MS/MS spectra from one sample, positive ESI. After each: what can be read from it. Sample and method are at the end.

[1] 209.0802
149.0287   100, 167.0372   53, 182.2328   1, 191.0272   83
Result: Tentative composition C11H13O4+. A better scan would help confirm this. Much of the strong signal is not assigned to this ion. It comes off at 14.2 min.

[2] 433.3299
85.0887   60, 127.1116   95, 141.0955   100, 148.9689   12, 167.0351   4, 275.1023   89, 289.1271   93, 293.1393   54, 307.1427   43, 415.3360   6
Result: Tentative composition C27H45O4+. A better scan would help confirm this. Much of the strong signal is not assigned to this ion. It comes off at 14.1 min.

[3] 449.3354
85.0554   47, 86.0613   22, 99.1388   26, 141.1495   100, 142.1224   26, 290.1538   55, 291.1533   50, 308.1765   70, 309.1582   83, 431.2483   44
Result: Tentative composition C26H45N2O4+. A better scan would help confirm this. Much of the strong signal is not assigned to this ion. It comes off at 14.7 min.

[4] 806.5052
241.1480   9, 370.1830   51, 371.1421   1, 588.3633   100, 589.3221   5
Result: Likely formula C48H69N3O6 ([M+Na]+, ion C48H69N3NaO6+). A better scan would help confirm this. It comes off at 14.1 min.
Peak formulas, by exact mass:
  589.3221 = C33H46N2NaO6+
  588.3633 = C35H51NNaO5+
Possible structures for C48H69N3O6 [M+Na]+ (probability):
  Irganox 3114, CC(C)(C)c1cc(Cn2c(=O)n(Cc3cc(C(C)(C)C)c(O)c(C(C)(C)C)c3)c(=O)n(Cc3cc(C(C)(C)C)c(O)c(C(C)(C)C)c3)c2=O)cc(C(C)(C)C)c1O: 30%
  none of these: 70%

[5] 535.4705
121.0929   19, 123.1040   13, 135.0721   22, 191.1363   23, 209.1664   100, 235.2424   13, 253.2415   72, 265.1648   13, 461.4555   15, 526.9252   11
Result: Composition C34H63O4+; not identified further. A better scan would help confirm this. It comes off at 13.8 min.

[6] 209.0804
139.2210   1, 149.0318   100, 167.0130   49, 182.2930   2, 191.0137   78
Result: Tentative composition C11H13O4+. A better scan would help confirm this. Much of the strong signal is not assigned to this ion. It comes off at 13.6 min.

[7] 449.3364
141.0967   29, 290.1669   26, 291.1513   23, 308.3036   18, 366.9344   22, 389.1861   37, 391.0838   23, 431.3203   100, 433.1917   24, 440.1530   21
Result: Tentative composition C26H45N2O4+. A better scan would help confirm this. It comes off at 13.6 min.

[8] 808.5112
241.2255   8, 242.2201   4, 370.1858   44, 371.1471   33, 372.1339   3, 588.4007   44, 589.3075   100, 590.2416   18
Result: Tentative composition C48H69N3NaO6+. What was isolated is the M+2 isotope of that ion. It comes off at 14.2 min.

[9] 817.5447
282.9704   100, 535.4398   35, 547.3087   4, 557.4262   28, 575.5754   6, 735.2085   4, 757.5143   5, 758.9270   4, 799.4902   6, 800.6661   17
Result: Tentative composition C48H73N4O7+. This ion alone may not settle the call. Much of the strong signal is not assigned to this ion. It comes off at 13.5 min.

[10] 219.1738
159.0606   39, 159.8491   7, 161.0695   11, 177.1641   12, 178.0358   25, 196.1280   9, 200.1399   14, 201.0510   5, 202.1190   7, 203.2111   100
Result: Tentative composition C15H23O+. A better scan would help confirm this. Much of the strong signal is not assigned to this ion. It comes off at 14.3 min.

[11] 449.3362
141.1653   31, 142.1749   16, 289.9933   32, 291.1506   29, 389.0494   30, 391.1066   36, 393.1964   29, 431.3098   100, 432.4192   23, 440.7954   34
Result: Tentative composition C26H45N2O4+. A better scan would help confirm this. Much of the strong signal is not assigned to this ion. It comes off at 13.9 min.

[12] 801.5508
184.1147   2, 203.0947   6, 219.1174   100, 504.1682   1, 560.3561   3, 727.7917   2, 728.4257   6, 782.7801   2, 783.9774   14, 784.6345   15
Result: Tentative composition C48H73N4O6+. This ion alone may not settle the call. It comes off at 14.4 min.

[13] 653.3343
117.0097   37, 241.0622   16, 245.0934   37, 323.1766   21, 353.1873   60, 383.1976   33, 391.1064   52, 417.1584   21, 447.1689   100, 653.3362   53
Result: Tentative composition C34H55O8P2+. It comes off at 12.0 min.
Peak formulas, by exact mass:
  653.3362 = C34H55O8P2+ precursor
  447.1689 = C20H33O7P2+
  417.1584 = C19H31O6P2+
  391.1064 = C16H25O7P2+
  383.1976 = C20H32O5P+
  353.1873 = C19H30O4P+
  323.1766 = C18H28O3P+
  245.0934 = C11H18O4P+
  241.0622 = C11H14O4P+

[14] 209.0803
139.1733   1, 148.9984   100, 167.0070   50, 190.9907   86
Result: Tentative composition C11H13O4+. A better scan would help confirm this. Much of the strong signal is not assigned to this ion. It comes off at 12.5 min.

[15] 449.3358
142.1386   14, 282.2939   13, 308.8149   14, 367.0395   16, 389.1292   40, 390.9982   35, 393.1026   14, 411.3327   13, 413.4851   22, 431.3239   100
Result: Tentative composition C26H45N2O4+. It comes off at 12.3 min.

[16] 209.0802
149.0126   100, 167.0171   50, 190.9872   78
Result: Composition C11H13O4+; not identified further. A better scan would help confirm this. Much of the strong signal is not assigned to this ion. It comes off at 13.9 min.

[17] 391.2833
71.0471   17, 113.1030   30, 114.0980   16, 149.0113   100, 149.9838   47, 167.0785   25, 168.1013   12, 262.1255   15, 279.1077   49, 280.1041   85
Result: Tentative composition C24H39O4+. A better scan would help confirm this. Much of the strong signal is not assigned to this ion. It comes off at 13.5 min.

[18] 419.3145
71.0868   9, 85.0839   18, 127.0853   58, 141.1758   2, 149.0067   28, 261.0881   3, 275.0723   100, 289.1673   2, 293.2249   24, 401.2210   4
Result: Composition C26H43O4+; not identified further. A better scan would help confirm this. Much of the strong signal is not assigned to this ion. It comes off at 14.6 min.

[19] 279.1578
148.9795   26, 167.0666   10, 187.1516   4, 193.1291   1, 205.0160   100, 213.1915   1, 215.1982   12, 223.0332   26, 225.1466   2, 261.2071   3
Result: Composition C16H23O4+; not identified further. A better scan would help confirm this. Much of the strong signal is not assigned to this ion. It comes off at 12.2 min.

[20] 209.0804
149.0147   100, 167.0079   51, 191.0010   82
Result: Tentative composition C11H13O4+. A better scan would help confirm this. Much of the strong signal is not assigned to this ion. It comes off at 13.4 min.

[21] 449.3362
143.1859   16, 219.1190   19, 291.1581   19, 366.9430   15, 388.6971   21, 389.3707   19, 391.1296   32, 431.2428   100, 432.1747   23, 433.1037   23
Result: Tentative composition C26H45N2O4+. A better scan would help confirm this. Much of the strong signal is not assigned to this ion. It comes off at 13.2 min.

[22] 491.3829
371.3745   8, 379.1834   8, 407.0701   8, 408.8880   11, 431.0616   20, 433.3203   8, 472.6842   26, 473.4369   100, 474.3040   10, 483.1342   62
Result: Tentative composition C29H51N2O4+. A better scan would help confirm this. Much of the strong signal is not assigned to this ion. It comes off at 14.5 min.

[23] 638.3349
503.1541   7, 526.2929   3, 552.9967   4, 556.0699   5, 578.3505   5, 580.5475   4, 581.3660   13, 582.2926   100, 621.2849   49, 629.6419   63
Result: Tentative composition C33H54NO7P2+. This ion alone may not settle the call. It comes off at 12.3 min.

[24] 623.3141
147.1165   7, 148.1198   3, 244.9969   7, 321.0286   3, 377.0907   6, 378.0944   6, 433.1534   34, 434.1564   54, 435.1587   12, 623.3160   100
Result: Tentative composition C33H51O7P2+. What was isolated is the M+2 isotope of that ion. It comes off at 12.1 min.

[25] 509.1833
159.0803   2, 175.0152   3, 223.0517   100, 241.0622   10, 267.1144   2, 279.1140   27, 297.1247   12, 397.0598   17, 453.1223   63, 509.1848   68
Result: Reads as metal adduct ion. It comes off at 12.0 min.

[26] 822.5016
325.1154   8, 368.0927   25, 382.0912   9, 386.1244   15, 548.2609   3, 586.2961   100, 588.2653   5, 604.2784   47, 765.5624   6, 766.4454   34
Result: Tentative composition C48H69N3NaO7+. A better scan would help confirm this. It comes off at 13.4 min.

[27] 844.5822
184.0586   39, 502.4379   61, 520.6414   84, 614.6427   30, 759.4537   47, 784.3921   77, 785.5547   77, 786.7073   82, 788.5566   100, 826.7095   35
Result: Likely formula C49H82NO8P ([M+H]+, ion C49H83NO8P+). It comes off at 14.1 min.

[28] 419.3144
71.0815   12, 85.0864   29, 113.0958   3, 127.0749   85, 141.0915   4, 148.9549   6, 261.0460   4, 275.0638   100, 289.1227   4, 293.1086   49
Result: Composition C26H43O4+; not identified further. A better scan would help confirm this. Much of the strong signal is not assigned to this ion. It comes off at 12.9 min.

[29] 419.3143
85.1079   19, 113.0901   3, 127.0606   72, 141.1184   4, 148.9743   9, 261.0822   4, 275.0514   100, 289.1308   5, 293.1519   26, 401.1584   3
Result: Composition C26H43O4+; not identified further. A better scan would help confirm this. Much of the strong signal is not assigned to this ion. It comes off at 13.5 min.

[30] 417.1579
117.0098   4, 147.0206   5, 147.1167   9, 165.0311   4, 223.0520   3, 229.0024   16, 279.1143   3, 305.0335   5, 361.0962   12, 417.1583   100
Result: Likely formula C19H30O6P2 ([M+H]+, ion C19H31O6P2+). It comes off at 12.5 min.
Peak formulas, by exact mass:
  417.1583 = C19H31O6P2+ precursor
  361.0962 = C15H23O6P2+ (C4H8 lost)
  305.0335 = C11H15O6P2+
  279.1143 = C15H20O3P+
  229.0024 = C5H11O6P2+
  223.0520 = C11H12O3P+
  147.1167 = C11H15+
  147.0206 = C5H8O3P+
Possible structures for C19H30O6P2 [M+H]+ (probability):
  CC(C)(C)c1ccc(OP2OCC3(COP(O)OC3)CO2)c(C(C)(C)C)c1: 51%
  none of these: 49%

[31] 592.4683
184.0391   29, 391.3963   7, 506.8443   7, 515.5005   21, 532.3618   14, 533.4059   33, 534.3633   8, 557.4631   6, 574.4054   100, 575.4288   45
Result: Composition C32H67NO6P+; not identified further. A better scan would help confirm this. It comes off at 14.5 min.

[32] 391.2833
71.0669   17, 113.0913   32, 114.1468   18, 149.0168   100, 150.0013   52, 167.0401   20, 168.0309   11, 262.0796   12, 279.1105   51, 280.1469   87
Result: Tentative composition C24H39O4+. A better scan would help confirm this. Much of the strong signal is not assigned to this ion. It comes off at 12.9 min.

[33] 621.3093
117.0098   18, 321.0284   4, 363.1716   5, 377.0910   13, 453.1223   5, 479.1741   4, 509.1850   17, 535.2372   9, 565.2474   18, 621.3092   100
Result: Likely formula C33H50O7P2 ([M+H]+, ion C33H51O7P2+). A better scan would help confirm this. It comes off at 12.8 min.
Peak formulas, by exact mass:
  621.3092 = C33H51O7P2+ precursor
  565.2474 = C29H43O7P2+ (C4H8 lost)
  535.2372 = C28H41O6P2+ (C5H10O lost)
  509.1850 = C25H35O7P2+
  479.1741 = C24H33O6P2+
  453.1223 = C21H27O7P2+
  377.0910 = C15H23O7P2+
  363.1716 = C20H28O4P+
  321.0284 = C11H15O7P2+
Possible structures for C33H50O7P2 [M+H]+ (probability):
  CC(C)(C)c1ccc(OP2OCC3(CO2)COP(=O)(Oc2ccc(C(C)(C)C)cc2C(C)(C)C)OC3)c(C(C)(C)C)c1: 29%
  CC(C)(C)c1ccc(OP2(=O)OCC3(CO2)COP(=O)(c2ccc(C(C)(C)C)cc2C(C)(C)C)OC3)c(C(C)(C)C)c1 (in silico): 3%
  none of these: 68%

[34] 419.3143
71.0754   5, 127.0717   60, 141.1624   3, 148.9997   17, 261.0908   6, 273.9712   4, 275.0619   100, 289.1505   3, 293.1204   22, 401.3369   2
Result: Composition C26H43O4+; not identified further. A better scan would help confirm this. Much of the strong signal is not assigned to this ion. It comes off at 13.9 min.

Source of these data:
Source: Homo sapiens
Acquired on: LTQ Velos ETD
Study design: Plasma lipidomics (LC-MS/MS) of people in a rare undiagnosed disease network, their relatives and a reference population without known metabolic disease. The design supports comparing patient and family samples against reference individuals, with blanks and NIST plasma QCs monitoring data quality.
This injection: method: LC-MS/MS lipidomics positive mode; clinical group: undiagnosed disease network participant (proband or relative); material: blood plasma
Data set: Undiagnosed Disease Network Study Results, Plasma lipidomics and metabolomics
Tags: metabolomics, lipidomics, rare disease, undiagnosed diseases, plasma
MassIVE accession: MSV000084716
